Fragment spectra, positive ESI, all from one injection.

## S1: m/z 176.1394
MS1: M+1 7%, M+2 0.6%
118.0870 (100) C5H12NO2+ (C2H6N2 lost)
59.0733 (8)
58.0655 (7) C3H8N+
ID: Ion formula probably C7H18N3O2+. Retention time: 310 s. Energy setting: 35.

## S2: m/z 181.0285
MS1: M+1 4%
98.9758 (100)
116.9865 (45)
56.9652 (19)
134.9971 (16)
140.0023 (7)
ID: Likely inorganic or metal-containing ion. Retention time: 307 s. Energy setting: 35.

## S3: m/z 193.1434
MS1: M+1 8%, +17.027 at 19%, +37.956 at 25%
59.0495 (100) C3H7O+
152.0571 (6)
73.8938 (4)
87.0500 (4)
97.9652 (4)
171.1510 (4)
ID: Ion formula probably C9H21O4+. Retention time: 308 s. Energy setting: 35.

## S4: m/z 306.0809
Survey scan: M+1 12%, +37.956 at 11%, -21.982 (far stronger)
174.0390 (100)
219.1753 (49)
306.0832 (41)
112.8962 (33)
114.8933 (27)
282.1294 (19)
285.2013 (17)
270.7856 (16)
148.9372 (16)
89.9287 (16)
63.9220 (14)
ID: Composition C10H13N5NaO5+; not identified further. A better scan would help confirm this. Much of the strong signal is not assigned to this ion. Retention time: 306 s. Energy setting: 35.

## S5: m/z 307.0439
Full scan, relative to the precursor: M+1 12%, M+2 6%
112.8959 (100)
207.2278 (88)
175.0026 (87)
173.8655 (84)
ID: Composition C10H12KN4O5+; not identified further. Another ion of the same compound would help confirm this. Much of the strong signal is not assigned to this ion. Retention time: 308 s. Energy setting: 35.

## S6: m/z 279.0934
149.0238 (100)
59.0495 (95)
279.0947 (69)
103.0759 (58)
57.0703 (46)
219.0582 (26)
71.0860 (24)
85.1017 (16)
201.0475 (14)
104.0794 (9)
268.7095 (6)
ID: Ion formula probably C18H16OP+. The spectrum may be mixed. Retention time: 308 s. Energy setting: 35.

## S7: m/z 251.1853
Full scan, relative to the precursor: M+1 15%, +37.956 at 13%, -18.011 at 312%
59.0495 (100) C3H7O+
57.0337 (18) C3H5O+
223.1771 (5)
137.0483 (5)
226.1849 (5)
72.0451 (5)
53.9634 (4)
183.1798 (4)
72.0487 (4)
ID: Tentatively Tetrapropylene glycol, CC(O)COC(C)COC(C)COC(C)CO (C12H26O5, [M+H]+). Retention time: 306 s. Energy setting: 35.
Ranked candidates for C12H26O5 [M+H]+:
  Tetrapropylene glycol, CC(O)COC(C)COC(C)COC(C)CO 0.65
  CC(O)COC(C)COCC(C)OCC(C)O 0.04
  other 0.31

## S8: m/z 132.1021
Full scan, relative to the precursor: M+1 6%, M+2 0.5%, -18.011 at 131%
86.0969 (100) C5H12N+ (CH2O2 lost)
69.0703 (23) C5H9+ (CH5NO2 lost)
ID: Likely Isoleucine, CCC(C)C(N)C(=O)O or a close isomer (C6H13NO2, [M+H]+). Class: Carboxylic acids and derivatives. Retention time: 309 s. Energy setting: 35.
Ranked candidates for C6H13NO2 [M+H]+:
  Isoleucine, CCC(C)C(N)C(=O)O 0.83
  other 0.17

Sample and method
Sample origin: Vibrio cholerae
Instrument: Thermo Fusion Orbitrap
Sample: strain: N16961 background; method: hilic pos; material: bacterial cells; factor: mutanat; sample source: Bacterial origin
Title: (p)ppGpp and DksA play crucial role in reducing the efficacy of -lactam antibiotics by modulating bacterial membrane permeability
